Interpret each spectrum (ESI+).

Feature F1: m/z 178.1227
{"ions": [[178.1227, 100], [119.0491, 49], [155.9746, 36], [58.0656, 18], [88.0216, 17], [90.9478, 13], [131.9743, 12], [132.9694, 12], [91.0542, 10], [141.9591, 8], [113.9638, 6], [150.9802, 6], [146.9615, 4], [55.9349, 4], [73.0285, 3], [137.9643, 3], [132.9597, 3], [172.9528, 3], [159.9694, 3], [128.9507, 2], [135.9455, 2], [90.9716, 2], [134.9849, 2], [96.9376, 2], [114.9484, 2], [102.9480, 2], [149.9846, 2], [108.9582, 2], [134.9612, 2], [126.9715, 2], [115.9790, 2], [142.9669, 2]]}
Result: The ion is C11H16NO+. Retention 9 s.

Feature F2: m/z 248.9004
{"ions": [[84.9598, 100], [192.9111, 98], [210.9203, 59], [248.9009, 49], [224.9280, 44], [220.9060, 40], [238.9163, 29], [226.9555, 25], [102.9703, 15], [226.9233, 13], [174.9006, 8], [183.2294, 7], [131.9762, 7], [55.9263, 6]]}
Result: Reads as inorganic or metal-containing ion. Retention 9 s.

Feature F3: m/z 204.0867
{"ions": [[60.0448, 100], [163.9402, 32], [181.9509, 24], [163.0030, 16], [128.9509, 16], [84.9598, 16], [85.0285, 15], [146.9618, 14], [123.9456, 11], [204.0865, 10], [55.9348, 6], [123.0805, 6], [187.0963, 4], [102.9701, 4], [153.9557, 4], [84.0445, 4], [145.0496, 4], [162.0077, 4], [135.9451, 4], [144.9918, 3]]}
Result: The ion is C8H14NO5+. A better scan would help confirm this. Some main peaks are unassigned, so the spectrum may be mixed. Retention 9 s.

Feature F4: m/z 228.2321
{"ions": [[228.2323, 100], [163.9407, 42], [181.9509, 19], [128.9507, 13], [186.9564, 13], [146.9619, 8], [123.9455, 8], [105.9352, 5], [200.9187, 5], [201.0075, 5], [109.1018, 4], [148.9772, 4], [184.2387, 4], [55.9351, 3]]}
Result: Reads as inorganic or metal-containing ion. Retention 10 s.

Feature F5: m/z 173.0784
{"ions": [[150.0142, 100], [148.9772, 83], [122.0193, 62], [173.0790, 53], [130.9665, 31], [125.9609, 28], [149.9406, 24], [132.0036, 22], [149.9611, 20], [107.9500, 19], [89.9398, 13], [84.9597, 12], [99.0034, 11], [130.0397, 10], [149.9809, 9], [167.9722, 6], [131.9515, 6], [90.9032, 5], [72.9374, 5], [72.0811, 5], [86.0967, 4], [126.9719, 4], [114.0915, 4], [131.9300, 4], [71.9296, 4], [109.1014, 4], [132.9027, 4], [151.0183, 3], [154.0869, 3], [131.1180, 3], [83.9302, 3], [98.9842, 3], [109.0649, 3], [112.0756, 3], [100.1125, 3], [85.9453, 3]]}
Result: Reads as inorganic or metal-containing ion. A better scan would help confirm this. Retention 11 s.

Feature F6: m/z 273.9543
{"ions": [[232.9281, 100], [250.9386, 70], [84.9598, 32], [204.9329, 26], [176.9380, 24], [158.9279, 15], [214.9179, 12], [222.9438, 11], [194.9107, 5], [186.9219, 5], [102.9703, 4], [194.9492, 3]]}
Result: Reads as inorganic or metal-containing ion. Retention 12 s.

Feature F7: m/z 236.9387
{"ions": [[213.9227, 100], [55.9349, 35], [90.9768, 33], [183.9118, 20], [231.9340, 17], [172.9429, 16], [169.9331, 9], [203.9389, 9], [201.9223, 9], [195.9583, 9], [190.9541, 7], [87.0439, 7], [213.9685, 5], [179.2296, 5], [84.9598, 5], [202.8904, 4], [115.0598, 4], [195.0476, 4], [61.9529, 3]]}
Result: Reads as inorganic or metal-containing ion. Retention 12 s.

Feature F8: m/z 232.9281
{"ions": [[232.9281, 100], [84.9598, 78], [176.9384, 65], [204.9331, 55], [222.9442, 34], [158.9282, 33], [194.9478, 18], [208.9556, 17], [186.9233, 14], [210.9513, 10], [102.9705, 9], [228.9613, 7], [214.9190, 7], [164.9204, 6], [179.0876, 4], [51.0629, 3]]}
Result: Reads as inorganic or metal-containing ion. Retention 13 s.

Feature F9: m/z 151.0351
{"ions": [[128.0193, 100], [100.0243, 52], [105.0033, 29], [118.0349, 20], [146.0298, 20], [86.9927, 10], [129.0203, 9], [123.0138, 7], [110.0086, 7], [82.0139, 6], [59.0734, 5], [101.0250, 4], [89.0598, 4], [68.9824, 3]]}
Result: Probably not a sample metabolite as such: magnesium adduct ion, MgC5H7N2O2+. Retention 13 s.

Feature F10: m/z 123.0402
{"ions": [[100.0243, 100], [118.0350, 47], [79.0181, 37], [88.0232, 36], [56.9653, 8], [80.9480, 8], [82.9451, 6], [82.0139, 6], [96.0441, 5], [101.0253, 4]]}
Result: Probably not a sample metabolite as such: magnesium adduct ion, MgC4H7N2O+. Retention 14 s.

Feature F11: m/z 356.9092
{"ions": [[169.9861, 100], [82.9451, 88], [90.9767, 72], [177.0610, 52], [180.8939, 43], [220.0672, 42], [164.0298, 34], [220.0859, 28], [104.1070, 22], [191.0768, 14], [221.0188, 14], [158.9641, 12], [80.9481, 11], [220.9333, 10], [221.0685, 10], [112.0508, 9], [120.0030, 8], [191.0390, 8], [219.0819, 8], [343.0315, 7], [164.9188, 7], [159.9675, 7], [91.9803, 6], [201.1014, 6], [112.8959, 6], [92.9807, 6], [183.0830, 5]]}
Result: Small ions: 112.0508 C4H6N3O+, 104.1070 C5H14NO+. Retention 14 s.

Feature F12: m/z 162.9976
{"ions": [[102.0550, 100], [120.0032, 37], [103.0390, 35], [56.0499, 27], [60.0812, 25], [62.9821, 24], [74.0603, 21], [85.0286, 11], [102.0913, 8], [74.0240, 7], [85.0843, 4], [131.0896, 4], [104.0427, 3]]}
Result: Reads as inorganic or metal-containing ion. A better scan would help confirm this. Retention 14 s.

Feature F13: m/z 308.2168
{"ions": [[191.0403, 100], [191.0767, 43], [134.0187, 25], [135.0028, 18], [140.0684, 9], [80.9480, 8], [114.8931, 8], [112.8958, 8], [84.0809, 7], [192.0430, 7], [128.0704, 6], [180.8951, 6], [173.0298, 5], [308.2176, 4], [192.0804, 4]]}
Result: Tentative composition C13H30N3O5+. A better scan would help confirm this. Some main peaks are unassigned, so the spectrum may be mixed. Retention 15 s.

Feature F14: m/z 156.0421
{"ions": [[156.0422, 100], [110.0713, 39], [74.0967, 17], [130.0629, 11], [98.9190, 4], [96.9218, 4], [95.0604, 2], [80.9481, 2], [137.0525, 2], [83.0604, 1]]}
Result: Reads as inorganic or metal-containing ion. A better scan would help confirm this. Retention 16 s.

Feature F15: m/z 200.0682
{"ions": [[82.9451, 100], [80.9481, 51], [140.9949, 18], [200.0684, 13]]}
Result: The ion is C7H15KNO3+. Another ion of the same compound would help confirm this. Some main peaks are unassigned, so the spectrum may be mixed. Retention 16 s.
